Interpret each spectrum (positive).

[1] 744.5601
**Big peaks, 50-100%** 184.0742
**Mid-size peaks, 10-50%** 603.5356 [C39H71O4+] 125.0008 86.0965 [C5H12N+]
**Small peaks, 0-10%** 604.5429 [C35H75NO4P+] 306.2840 185.0770 135.1190 119.0840 109.1021 104.1062 98.9849 95.0870 [C7H11+] 91.0530 85.1010 83.0841 81.0706 [C6H9+]
-> Ion formula C41H79NO8P+; adduct and structure open. Class: Glycerophospholipids. This scan alone may not settle the call. Eluted at 463 s.

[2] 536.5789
**Big peaks, 50-100%** 536.5781 [precursor]
**Mid-size peaks, 10-50%** 534.5609 284.2962 [C18H38NO+]
**Small peaks, 0-10%** 534.6213 533.5457 366.3743 [C24H48NO+] 340.3605 [C22H46NO+] 315.3558 297.3312 285.3040 283.2811 282.2778 [C18H36NO+] 268.3035 256.2694 254.2896 130.1241 [C7H16NO+] 125.0953 [C8H13O+] 123.1169 [C9H15+] 112.1104 111.1174 [C8H15+] 111.0841 102.0902 [C5H12NO+] 97.1017 [C7H13+] 88.0745 [C4H10NO+] 85.1023 [C6H13+] 83.0836 82.0667 81.0695 [C6H9+]
-> Tentative composition C36H74NO+. Eluted at 466 s.
Possible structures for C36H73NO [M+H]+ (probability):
- 0.38 N-octadecyloctadecanamide, CCCCCCCCCCCCCCCCCCNC(=O)CCCCCCCCCCCCCCCCC
- 0.62 other

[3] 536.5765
**Big peaks, 50-100%** 536.5773 [precursor]
**Mid-size peaks, 10-50%** 284.2949 [C18H38NO+] 88.0754 [C4H10NO+]
**Small peaks, 0-10%** 534.5590 533.5516 326.3416 285.2988 282.2805 [C18H36NO+] 271.3155 268.3050 266.2869 256.2643 242.2539 186.1872 150.1405 144.1398 [C8H18NO+] 130.1233 116.1082 [C6H14NO+] 114.0916 111.1168 109.1025 [C8H13+] 102.0923 [C5H12NO+] 100.0771 [C5H10NO+] 97.1033 93.0720 85.1002 [C6H13+] 84.0895 83.0855
-> Tentatively N-octadecyloctadecanamide, CCCCCCCCCCCCCCCCCCNC(=O)CCCCCCCCCCCCCCCCC or a related isomer (C36H73NO, [M+H]+). Class: Fatty Acyls. Eluted at 468 s.
Possible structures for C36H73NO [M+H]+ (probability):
- 0.50 N-octadecyloctadecanamide, CCCCCCCCCCCCCCCCCCNC(=O)CCCCCCCCCCCCCCCCC
- 0.03 CCCCCCCCCCCCCCCCCCNC(=O)CCCCCCCCCCCCCCC(C)C (in silico)
- 0.47 other

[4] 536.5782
**Big peaks, 50-100%** 536.5782 [precursor]
**Mid-size peaks, 10-50%** 284.2963 [C18H38NO+]
**Small peaks, 0-10%** 534.5642 340.3536 285.2986 282.2749 256.2646 242.2492 130.1232 116.1078 114.0918 102.0910 [C5H12NO+] 100.0753 97.1026 95.0863 89.0801 88.0760 [C4H10NO+] 85.1014 [C6H13+] 83.0840 81.0710
-> Tentatively N-octadecyloctadecanamide, CCCCCCCCCCCCCCCCCCNC(=O)CCCCCCCCCCCCCCCCC or a related isomer (C36H73NO, [M+H]+). Class: Fatty Acyls. Eluted at 471 s.
Possible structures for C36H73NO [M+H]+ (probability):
- 0.52 N-octadecyloctadecanamide, CCCCCCCCCCCCCCCCCCNC(=O)CCCCCCCCCCCCCCCCC
- 0.03 CCCCCCCCCCCCCCCCCCNC(=O)CCCCCCCCCCCCCCC(C)C (in silico)
- 0.45 other

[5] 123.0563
**Big peaks, 50-100%** 80.0506 [C5H6N+ (HNCO lost)]
**Mid-size peaks, 10-50%** 123.0572 107.0599 96.0459 95.0626 83.0598
**Small peaks, 0-10%** 95.0840 81.0443 [C4H5N2+ (C2H2O lost)]
-> Tentative composition C6H7N2O+. This scan alone may not settle the call. Eluted at 472 s.
Possible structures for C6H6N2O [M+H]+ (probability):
- 0.48 Nicotinamide, NC(=O)c1cccnc1
- 0.52 other

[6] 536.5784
**Big peaks, 50-100%** 536.5790 [precursor]
**Mid-size peaks, 10-50%** 284.2972 [C18H38NO+]
**Small peaks, 0-10%** 534.5629 354.3788 340.3622 312.3247 286.3026 285.3011 282.2758 270.3162 268.3031 130.1212 116.1083 [C6H14NO+] 114.0890 103.0951 102.0919 [C5H12NO+] 97.1020 [C7H13+] 93.0699 88.0757 [C4H10NO+] 85.1012 [C6H13+] 83.0853 [C6H11+] 81.0717
-> Tentatively N-octadecyloctadecanamide, CCCCCCCCCCCCCCCCCCNC(=O)CCCCCCCCCCCCCCCCC or a related isomer (C36H73NO, [M+H]+). Class: Fatty Acyls. Eluted at 472 s.
Possible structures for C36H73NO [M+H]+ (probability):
- 0.52 N-octadecyloctadecanamide, CCCCCCCCCCCCCCCCCCNC(=O)CCCCCCCCCCCCCCCCC
- 0.03 CCCCCCCCCCCCCCCCCCNC(=O)CCCCCCCCCCCCCCC(C)C (in silico)
- 0.45 other

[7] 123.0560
**Big peaks, 50-100%** 123.0552 [precursor] 80.0496 [C5H6N+ (HNCO lost)]
**Mid-size peaks, 10-50%** 106.0704 105.0685 84.0641 83.0610 79.0543 78.0347 [C5H4N+ (CH3NO lost)]
-> Tentatively Nicotinamide, NC(=O)c1cccnc1 or a related isomer (C6H6N2O, [M+H]+). Eluted at 473 s.
Possible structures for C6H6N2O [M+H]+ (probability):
- 0.23 Nicotinamide, NC(=O)c1cccnc1
- 0.77 other

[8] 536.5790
**Big peaks, 50-100%** 536.5780 [precursor]
**Mid-size peaks, 10-50%** 284.2965 [C18H38NO+] 88.0758 [C4H10NO+]
**Small peaks, 0-10%** 534.5639 354.3748 340.3636 326.3460 286.3021 285.2990 282.2795 [C18H36NO+] 270.3233 268.3011 256.2660 [C16H34NO+] 200.2018 158.1560 144.1394 130.1254 116.1072 [C6H14NO+] 109.1015 107.0834 102.0918 [C5H12NO+] 100.0772 97.1026 [C7H13+] 95.0858 85.1001 [C6H13+] 83.0848 [C6H11+] 81.0697
-> Tentatively N-octadecyloctadecanamide, CCCCCCCCCCCCCCCCCCNC(=O)CCCCCCCCCCCCCCCCC or a related isomer (C36H73NO, [M+H]+). Class: Fatty Acyls. Eluted at 475 s.
Possible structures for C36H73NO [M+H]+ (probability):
- 0.51 N-octadecyloctadecanamide, CCCCCCCCCCCCCCCCCCNC(=O)CCCCCCCCCCCCCCCCC
- 0.03 CCCCCCCCCCCCCCCCCCNC(=O)CCCCCCCCCCCCCCC(C)C (in silico)
- 0.46 other

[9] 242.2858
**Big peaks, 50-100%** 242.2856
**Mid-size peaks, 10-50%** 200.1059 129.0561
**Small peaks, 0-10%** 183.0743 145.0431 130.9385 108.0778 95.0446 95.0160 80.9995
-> Ion formula C16H36N+; adduct and structure open. This scan alone may not settle the call. Eluted at 476 s.

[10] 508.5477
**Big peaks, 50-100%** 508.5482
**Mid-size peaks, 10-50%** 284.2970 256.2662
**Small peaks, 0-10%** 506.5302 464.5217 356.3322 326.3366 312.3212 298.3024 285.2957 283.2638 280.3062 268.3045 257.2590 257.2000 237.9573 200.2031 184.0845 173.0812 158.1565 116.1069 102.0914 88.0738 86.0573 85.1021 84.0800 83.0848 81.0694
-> Tentative composition C34H70NO+. This scan alone may not settle the call. Eluted at 476 s.

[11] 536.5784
**Big peaks, 50-100%** 536.5786 [precursor]
**Mid-size peaks, 10-50%** 284.2964 [C18H38NO+] 88.0758 [C4H10NO+]
**Small peaks, 0-10%** 534.5639 354.3755 326.3445 285.2985 282.2835 270.3175 256.2663 228.2336 200.1977 130.1236 116.1077 [C6H14NO+] 107.0844 102.0909 [C5H12NO+] 100.0751 [C5H10NO+] 97.1017 95.0875 86.0969 86.0608 85.1004 83.0853 [C6H11+]
-> Tentatively N-octadecyloctadecanamide, CCCCCCCCCCCCCCCCCCNC(=O)CCCCCCCCCCCCCCCCC or a related isomer (C36H73NO, [M+H]+). Class: Fatty Acyls. Eluted at 476 s.
Possible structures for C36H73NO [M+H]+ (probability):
- 0.51 N-octadecyloctadecanamide, CCCCCCCCCCCCCCCCCCNC(=O)CCCCCCCCCCCCCCCCC
- 0.03 CCCCCCCCCCCCCCCCCCNC(=O)CCCCCCCCCCCCCCC(C)C (in silico)
- 0.46 other

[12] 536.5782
**Big peaks, 50-100%** 536.5778 [precursor]
**Mid-size peaks, 10-50%** 284.2963 [C18H38NO+] 88.0759 [C4H10NO+]
**Small peaks, 0-10%** 534.5595 533.5526 492.5533 340.3632 326.3418 [C21H44NO+] 296.3321 285.2997 282.2796 [C18H36NO+] 270.3168 268.2961 186.1869 172.1694 158.1558 144.1411 116.1074 [C6H14NO+] 114.0931 107.0843 102.0921 [C5H12NO+] 97.1051 97.0657 [C6H9O+] 95.0874 89.0800 85.1008 [C6H13+] 83.0850 [C6H11+] 81.0703
-> Tentatively N-octadecyloctadecanamide, CCCCCCCCCCCCCCCCCCNC(=O)CCCCCCCCCCCCCCCCC or a related isomer (C36H73NO, [M+H]+). Class: Fatty Acyls. Eluted at 478 s.
Possible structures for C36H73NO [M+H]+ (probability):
- 0.51 N-octadecyloctadecanamide, CCCCCCCCCCCCCCCCCCNC(=O)CCCCCCCCCCCCCCCCC
- 0.03 CCCCCCCCCCCCCCCCCCNC(=O)CCCCCCCCCCCCCCC(C)C (in silico)
- 0.46 other

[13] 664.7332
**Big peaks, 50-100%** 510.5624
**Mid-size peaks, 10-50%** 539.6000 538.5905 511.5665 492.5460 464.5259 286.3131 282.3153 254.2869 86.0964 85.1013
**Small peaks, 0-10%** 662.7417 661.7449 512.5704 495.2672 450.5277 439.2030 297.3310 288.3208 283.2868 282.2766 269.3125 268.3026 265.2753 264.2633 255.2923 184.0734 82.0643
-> Reads as inorganic or metal-containing ion. This scan alone may not settle the call. Eluted at 485 s.

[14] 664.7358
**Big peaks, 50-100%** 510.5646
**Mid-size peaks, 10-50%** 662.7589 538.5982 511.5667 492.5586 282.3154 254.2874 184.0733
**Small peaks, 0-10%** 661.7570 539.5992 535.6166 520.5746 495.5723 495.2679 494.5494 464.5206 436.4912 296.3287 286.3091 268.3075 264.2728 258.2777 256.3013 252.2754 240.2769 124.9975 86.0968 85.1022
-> Reads as inorganic or metal-containing ion. This scan alone may not settle the call. Eluted at 490 s.

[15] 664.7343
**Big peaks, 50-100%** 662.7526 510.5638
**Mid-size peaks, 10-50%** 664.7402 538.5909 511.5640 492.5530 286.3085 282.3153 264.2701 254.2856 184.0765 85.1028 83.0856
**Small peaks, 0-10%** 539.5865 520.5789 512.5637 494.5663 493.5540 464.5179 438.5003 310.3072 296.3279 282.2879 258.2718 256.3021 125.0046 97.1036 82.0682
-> Reads as inorganic or metal-containing ion. This scan alone may not settle the call. Eluted at 491 s.

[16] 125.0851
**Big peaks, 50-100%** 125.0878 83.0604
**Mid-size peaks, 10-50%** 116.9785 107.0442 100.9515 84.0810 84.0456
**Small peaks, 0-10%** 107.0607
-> Low-mass fragments fit 84.0810 C5H10N+, 84.0456 C4H6NO+. Often a marker: 84.0810 (lysine or pipecolate immonium), 84.0456 (glutamate or glutamine fragment); isomers are possible. Eluted at 495 s.

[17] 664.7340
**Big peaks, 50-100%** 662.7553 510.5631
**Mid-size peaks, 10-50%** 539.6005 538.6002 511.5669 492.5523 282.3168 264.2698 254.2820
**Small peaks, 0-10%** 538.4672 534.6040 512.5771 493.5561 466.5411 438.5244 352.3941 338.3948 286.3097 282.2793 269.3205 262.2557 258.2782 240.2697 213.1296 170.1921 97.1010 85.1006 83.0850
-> Reads as inorganic or metal-containing ion. This scan alone may not settle the call. Eluted at 497 s.

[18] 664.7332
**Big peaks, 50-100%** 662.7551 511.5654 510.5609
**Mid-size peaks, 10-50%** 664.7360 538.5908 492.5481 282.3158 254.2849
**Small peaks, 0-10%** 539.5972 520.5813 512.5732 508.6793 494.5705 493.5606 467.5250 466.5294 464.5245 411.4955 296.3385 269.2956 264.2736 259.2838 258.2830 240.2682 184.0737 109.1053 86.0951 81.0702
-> Reads as inorganic or metal-containing ion. This scan alone may not settle the call. Eluted at 498 s.

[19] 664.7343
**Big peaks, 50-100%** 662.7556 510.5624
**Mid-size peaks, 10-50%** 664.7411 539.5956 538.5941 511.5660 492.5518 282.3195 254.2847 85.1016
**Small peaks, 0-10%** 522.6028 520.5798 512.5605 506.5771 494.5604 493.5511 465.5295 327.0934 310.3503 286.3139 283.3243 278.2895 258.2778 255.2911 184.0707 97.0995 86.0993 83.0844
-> Reads as inorganic or metal-containing ion. This scan alone may not settle the call. Eluted at 501 s.

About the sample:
Organism: Mus musculus
Acquired on: maXis
Sample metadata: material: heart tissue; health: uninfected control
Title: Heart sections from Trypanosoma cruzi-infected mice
